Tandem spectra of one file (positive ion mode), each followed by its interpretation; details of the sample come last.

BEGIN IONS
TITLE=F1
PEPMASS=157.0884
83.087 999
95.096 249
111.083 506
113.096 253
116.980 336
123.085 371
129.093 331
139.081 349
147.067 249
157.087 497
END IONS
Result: Ion formula C8H13O3+; adduct and structure open. A better scan would help confirm this. Observed at 157 s.

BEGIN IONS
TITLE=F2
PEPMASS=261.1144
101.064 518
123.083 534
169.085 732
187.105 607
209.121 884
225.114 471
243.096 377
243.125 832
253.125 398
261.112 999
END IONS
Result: Ion formula probably C13H18NaO4+. Another ion of the same compound would help confirm this. Some main peaks are unassigned, so the spectrum may be mixed. Observed at 142 s.

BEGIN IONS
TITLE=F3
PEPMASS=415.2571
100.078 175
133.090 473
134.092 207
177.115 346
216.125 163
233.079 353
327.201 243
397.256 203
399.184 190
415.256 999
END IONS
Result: Ion formula probably C18H39O10+. A better scan would help confirm this. Some main peaks are unassigned, so the spectrum may be mixed. Observed at 146 s.

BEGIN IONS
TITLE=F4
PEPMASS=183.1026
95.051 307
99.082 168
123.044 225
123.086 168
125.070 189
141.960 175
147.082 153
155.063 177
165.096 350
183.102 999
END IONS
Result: Ion formula C10H15O3+; adduct and structure open. Observed at 160 s.

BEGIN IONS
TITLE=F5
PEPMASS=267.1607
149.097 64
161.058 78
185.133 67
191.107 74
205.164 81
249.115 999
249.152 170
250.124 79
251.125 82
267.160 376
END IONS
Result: Ion formula probably C15H23O4+. Some main peaks are unassigned, so the spectrum may be mixed. Observed at 161 s.

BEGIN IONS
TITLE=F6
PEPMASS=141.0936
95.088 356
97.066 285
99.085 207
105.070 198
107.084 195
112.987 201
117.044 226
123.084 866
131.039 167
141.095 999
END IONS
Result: Neutral losses: H2O to 123.084, CH2O2 to 95.088. Fragments with one fitting formula: 95.088 C7H11+. Observed at 140 s.

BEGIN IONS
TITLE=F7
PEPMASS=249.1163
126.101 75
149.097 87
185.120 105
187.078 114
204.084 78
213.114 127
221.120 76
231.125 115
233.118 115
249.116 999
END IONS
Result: Ion formula probably C14H17O4+. A better scan would help confirm this. Observed at 161 s.

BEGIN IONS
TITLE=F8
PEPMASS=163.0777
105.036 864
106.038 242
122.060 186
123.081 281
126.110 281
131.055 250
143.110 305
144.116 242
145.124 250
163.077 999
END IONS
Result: Ion formula probably C10H11O2+. A better scan would help confirm this. Some main peaks are unassigned, so the spectrum may be mixed. Observed at 162 s.

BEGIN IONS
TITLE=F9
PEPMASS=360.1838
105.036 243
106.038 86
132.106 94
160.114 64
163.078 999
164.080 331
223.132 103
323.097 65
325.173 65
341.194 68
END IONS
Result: Ion formula probably C20H26NO5+. Confidence 0.59. Observed at 163 s.
Annotated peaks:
- 160.114: C11H14N+
- 163.078: C10H11O2+

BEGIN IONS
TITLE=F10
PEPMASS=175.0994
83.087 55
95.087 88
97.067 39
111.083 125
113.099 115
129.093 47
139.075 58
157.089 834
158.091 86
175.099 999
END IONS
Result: Likely formula C8H14O4 ([M+H]+, ion C8H15O4+). Confidence 0.88. Observed at 156 s.
Annotated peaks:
- 83.087: C6H11+
- 95.087: C7H11+
- 97.067: C6H9O+
- 129.093: C7H13O2+
- 139.075: C8H11O2+
- 157.089: C8H13O3+
- 175.099: C8H15O4+ precursor
Ranked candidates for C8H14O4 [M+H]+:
- Suberic acid, O=C(O)CCCCCCC(=O)O: 0.27
- not listed: 0.73

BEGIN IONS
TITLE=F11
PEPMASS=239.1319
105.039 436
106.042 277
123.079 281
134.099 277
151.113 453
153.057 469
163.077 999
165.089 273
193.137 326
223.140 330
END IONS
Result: Ion formula probably C13H19O4+. A better scan would help confirm this. Some main peaks are unassigned, so the spectrum may be mixed. Observed at 140 s.

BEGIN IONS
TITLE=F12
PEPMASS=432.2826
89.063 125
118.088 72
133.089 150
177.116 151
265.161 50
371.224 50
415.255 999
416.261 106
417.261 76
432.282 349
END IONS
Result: [M+NH4]+ of C18H38O10, probably Nonaethylene glycol, OCCOCCOCCOCCOCCOCCOCCOCCOCCO. Confidence 0.81. Observed at 147 s.
Annotated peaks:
- 133.089: C6H13O3+ (*CCOCCOCCO)
- 415.255: C18H39O10+
- 432.282: C18H42NO10+ precursor
Ranked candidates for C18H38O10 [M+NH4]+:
- Nonaethylene glycol, OCCOCCOCCOCCOCCOCCOCCOCCOCCO: 0.81
- not listed: 0.19

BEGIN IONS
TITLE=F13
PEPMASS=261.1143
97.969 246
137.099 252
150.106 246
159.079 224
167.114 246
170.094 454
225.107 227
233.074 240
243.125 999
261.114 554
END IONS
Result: Ion formula probably C13H18NaO4+. Another ion of the same compound would help confirm this. Some main peaks are unassigned, so the spectrum may be mixed. Observed at 143 s.

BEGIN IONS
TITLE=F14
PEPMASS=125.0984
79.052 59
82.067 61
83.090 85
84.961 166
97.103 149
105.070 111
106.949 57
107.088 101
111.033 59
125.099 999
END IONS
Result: Neutral losses: H2O to 107.088, CO to 97.103. Fragments with one fitting formula: 97.103 C7H13+, 82.067 C5H8N+. Observed at 159 s.

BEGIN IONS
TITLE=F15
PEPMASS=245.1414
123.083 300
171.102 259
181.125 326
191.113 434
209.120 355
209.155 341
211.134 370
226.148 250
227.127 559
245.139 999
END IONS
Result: Ion formula probably C12H21O5+. A better scan would help confirm this. Observed at 173 s.

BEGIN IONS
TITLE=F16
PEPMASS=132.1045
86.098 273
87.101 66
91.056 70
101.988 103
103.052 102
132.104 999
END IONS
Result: Neutral losses: CH2O2 to 86.098. Fragments with one fitting formula: 86.098 C5H12N+. Commonly read as 86.098 (leucine or isoleucine immonium), though other structures fit. Observed at 163 s.

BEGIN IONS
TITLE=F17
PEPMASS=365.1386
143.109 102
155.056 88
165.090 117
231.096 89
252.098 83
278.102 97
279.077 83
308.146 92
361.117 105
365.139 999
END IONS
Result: Ion formula C20H22NaO5+; adduct and structure open. Another ion of the same compound would help confirm this. Observed at 158 s.

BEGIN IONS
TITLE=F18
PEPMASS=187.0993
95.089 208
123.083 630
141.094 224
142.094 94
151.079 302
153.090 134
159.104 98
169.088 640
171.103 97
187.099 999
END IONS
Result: Likely formula C9H14O4 ([M+H]+, ion C9H15O4+). Confidence 0.79. Observed at 139 s.
Annotated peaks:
- 123.083: C8H11O+
- 159.104: C8H15O3+
- 169.088: C9H13O3+
- 187.099: C9H15O4+ precursor

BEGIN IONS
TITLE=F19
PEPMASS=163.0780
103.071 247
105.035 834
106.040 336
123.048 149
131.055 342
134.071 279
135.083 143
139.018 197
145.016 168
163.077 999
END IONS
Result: Ion formula probably C10H11O2+. A better scan would help confirm this. Observed at 164 s.

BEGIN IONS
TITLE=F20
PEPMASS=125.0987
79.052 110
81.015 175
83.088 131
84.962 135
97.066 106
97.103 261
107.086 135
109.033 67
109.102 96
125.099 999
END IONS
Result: Neutral losses: CO to 97.103, C2H2O to 83.088. Fragments with one fitting formula: 97.103 C7H13+, 83.088 C6H11+. Observed at 162 s.

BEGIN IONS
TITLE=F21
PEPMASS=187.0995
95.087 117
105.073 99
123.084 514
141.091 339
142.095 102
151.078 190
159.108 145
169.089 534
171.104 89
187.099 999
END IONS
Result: Likely formula C9H14O4 ([M+H]+, ion C9H15O4+). Observed at 140 s.

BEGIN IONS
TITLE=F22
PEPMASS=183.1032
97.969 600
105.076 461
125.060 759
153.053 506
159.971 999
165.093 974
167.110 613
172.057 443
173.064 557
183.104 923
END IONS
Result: Ion formula C10H15O3+; adduct and structure open. Some main peaks are unassigned, so the spectrum may be mixed. Observed at 148 s.

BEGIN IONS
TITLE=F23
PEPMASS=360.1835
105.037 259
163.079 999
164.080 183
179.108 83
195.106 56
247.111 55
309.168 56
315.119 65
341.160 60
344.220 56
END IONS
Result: Ion formula probably C20H26NO5+. Some main peaks are unassigned, so the spectrum may be mixed. Observed at 162 s.

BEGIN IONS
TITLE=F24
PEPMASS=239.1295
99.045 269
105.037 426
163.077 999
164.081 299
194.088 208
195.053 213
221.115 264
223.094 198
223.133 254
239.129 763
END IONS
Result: Ion formula probably C13H19O4+. Some main peaks are unassigned, so the spectrum may be mixed. Observed at 148 s.

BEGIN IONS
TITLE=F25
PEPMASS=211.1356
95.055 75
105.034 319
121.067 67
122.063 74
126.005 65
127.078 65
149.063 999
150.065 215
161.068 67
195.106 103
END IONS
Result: Ion formula probably C12H19O3+. A better scan would help confirm this. Some main peaks are unassigned, so the spectrum may be mixed. Observed at 168 s.

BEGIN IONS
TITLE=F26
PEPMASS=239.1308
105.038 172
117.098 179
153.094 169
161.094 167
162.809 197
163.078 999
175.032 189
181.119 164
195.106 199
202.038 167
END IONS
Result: Ion formula C13H19O4+; adduct and structure open. A better scan would help confirm this. Some main peaks are unassigned, so the spectrum may be mixed. Observed at 143 s.

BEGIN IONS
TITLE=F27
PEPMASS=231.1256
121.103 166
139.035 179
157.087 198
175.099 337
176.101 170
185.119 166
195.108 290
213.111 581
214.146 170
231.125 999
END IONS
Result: Ion formula probably C11H19O5+. A better scan would help confirm this. Observed at 155 s.

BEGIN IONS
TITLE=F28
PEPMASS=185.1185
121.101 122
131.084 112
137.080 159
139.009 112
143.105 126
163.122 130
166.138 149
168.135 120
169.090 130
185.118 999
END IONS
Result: Ion formula probably C10H17O3+. Observed at 174 s.

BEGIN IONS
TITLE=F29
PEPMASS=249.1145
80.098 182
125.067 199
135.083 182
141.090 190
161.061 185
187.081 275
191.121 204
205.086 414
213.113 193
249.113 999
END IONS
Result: Ion formula probably C14H17O4+. Some main peaks are unassigned, so the spectrum may be mixed. Observed at 171 s.

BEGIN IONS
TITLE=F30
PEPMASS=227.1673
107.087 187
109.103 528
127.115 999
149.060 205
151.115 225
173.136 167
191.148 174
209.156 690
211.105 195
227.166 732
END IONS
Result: Ion formula probably C13H23O3+. Observed at 174 s.

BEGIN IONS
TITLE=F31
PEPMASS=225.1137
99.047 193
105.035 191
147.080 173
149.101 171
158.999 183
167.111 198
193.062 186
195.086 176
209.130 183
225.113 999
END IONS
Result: Ion formula probably C12H17O4+. Some main peaks are unassigned, so the spectrum may be mixed. Observed at 149 s.

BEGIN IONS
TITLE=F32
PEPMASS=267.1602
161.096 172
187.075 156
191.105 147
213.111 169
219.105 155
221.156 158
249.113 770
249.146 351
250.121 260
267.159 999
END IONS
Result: Ion formula probably C15H23O4+. A better scan would help confirm this. Observed at 158 s.

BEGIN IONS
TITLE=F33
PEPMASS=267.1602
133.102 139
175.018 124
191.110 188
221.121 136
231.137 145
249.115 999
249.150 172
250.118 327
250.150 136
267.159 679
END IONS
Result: Ion formula probably C15H23O4+. Observed at 159 s.

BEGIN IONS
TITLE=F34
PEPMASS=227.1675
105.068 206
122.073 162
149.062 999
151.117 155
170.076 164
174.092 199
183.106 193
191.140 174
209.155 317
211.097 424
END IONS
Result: Ion formula C13H23O3+; adduct and structure open. A better scan would help confirm this. Some main peaks are unassigned, so the spectrum may be mixed. Observed at 166 s.

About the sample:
Organism: Homo sapiens
Acquired on: maXis
Preparation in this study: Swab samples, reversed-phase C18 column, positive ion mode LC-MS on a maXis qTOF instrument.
Run details: method: C18 column, positive mode, maXis; material: skin swab, foot
Dataset: Surferbiome Morocco
